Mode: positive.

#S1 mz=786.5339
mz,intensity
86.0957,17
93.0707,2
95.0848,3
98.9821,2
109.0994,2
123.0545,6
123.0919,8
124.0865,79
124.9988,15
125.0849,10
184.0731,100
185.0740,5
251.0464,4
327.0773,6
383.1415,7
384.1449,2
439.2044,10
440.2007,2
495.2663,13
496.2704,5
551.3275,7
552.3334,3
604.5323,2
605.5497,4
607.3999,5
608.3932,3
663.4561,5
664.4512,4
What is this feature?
By mass alone: 123.0919 C7H11N2+, 86.0957 C5H12N+. It comes off at 424 s.

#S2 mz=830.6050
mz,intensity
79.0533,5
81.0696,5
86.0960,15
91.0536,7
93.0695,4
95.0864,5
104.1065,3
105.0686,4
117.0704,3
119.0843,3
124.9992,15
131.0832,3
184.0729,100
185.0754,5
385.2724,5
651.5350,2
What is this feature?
Tentative composition C49H85NO7P+. It comes off at 375 s.

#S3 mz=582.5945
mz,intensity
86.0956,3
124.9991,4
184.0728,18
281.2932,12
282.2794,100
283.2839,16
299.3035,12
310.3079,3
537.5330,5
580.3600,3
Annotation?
Tentative composition C36H76N3O2+. It comes off at 378 s.
Chance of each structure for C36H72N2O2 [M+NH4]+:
- N-[2-(hexadecanoylamino)ethyl]octadecanamide, CCCCCCCCCCCCCCCCCC(=O)NCCNC(=O)CCCCCCCCCCCCCCC 0.48
- something else 0.52

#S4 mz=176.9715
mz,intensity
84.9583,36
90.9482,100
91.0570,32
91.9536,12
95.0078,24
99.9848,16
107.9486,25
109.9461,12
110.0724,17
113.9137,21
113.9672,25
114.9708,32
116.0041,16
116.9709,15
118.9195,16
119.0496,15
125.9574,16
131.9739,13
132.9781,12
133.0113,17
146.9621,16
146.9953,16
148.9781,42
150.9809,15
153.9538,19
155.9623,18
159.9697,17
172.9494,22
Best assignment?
Reads as inorganic or metal-containing ion. It comes off at 560 s.

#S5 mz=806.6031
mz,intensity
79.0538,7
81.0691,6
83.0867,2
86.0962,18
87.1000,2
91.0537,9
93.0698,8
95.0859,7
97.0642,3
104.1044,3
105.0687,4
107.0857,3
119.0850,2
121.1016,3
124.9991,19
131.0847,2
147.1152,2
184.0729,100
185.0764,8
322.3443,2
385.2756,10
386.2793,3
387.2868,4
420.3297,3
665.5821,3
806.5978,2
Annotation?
Tentative composition C47H85NO7P+. Likely class: Glycerophospholipids. It comes off at 393 s.

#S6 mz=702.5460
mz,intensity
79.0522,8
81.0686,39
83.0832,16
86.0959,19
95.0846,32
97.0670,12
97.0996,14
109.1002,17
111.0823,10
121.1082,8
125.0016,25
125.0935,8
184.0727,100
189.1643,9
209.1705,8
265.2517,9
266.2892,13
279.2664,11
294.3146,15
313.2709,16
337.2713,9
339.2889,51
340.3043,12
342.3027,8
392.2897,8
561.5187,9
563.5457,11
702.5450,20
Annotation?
Tentative composition C39H77NO7P+. Likely class: Glycerophospholipids. It comes off at 377 s.

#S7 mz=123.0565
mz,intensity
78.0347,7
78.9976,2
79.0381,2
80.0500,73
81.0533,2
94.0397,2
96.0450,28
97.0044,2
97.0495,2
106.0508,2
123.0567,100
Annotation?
Precursor loses HCN to 96.0450, HNCO to 80.0500. By mass alone: 80.0500 C5H6N+. It comes off at 631 s.

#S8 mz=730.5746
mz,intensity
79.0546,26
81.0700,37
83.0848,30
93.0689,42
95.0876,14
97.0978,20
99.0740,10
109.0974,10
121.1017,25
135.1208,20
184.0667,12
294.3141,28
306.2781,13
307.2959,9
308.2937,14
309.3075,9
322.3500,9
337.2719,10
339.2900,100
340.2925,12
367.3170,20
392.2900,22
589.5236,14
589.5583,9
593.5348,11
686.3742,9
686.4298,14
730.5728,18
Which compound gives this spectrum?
C41H81NO7P+; most likely C41H80NO7P as [M+H]+. No structure assigned. It comes off at 430 s.

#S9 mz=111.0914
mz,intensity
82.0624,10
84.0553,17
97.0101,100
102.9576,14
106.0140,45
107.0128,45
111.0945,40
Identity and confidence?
Tentative composition C6H11N2+. Some main peaks are unassigned, so the spectrum may be mixed. It comes off at 446 s.

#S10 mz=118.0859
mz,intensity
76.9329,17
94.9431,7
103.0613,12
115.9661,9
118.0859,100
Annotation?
Tentative composition C5H12NO2+. It comes off at 523 s.

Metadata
MS platform: maXis
Run type: blank
Study: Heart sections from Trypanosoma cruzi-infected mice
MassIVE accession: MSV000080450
